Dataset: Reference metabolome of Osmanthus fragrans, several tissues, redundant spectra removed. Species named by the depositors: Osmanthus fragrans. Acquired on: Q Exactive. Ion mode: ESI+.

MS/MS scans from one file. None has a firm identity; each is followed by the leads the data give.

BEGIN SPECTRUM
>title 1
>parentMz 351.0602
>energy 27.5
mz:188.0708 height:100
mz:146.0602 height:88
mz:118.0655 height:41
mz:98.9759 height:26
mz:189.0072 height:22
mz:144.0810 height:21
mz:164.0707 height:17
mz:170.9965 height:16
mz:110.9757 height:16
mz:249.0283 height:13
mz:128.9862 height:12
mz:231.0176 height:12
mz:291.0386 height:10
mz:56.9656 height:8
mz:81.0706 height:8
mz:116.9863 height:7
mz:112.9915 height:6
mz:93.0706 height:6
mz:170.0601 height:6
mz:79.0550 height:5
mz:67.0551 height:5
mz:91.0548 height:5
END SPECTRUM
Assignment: Mass differences fit C6H10O5 to 189.0072, C6H12O6 to 170.9965. By mass alone: 144.0810 C10H10N+, 118.0655 C8H8N+, 93.0706 C7H9+, 81.0706 C6H9+, 79.0550 C6H7+.

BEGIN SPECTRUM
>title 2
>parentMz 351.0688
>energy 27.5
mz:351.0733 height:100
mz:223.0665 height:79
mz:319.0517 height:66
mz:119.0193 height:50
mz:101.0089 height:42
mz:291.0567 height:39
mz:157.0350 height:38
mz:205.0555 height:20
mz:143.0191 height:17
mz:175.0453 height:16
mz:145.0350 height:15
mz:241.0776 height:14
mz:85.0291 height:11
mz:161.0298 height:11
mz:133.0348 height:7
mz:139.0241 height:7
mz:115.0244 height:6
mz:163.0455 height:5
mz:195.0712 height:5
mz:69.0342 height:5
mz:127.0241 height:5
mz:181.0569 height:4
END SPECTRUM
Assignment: By mass alone: 85.0291 C4H5O2+, 69.0342 C4H5O+.

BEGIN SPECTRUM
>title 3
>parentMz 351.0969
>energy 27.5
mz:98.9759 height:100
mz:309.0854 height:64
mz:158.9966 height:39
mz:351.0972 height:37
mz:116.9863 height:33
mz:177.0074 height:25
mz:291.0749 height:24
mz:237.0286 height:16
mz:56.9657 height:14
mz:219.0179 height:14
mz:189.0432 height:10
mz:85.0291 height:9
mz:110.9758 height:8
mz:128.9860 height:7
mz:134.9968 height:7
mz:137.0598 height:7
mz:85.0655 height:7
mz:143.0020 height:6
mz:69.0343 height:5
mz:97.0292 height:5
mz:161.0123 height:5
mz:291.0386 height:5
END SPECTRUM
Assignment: Likely calcium adduct ion: CaC12H23O9+.
